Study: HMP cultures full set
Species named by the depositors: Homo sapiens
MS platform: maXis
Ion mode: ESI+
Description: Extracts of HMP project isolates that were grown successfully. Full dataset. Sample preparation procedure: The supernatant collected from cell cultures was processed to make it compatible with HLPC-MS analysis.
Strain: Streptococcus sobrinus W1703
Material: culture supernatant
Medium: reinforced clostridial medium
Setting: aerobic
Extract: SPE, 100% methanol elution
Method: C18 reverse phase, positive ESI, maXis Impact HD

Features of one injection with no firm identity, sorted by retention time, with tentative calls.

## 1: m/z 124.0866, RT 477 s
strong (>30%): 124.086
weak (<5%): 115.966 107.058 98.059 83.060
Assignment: Ion formula C6H10N3+; adduct and structure open.

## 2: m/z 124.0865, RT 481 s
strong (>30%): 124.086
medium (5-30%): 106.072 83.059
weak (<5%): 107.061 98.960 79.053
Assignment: Ion formula C6H10N3+; adduct and structure open.

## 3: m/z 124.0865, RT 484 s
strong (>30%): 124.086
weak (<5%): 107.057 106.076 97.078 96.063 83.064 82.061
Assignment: Ion formula C6H10N3+; adduct and structure open. A better scan would help confirm this.
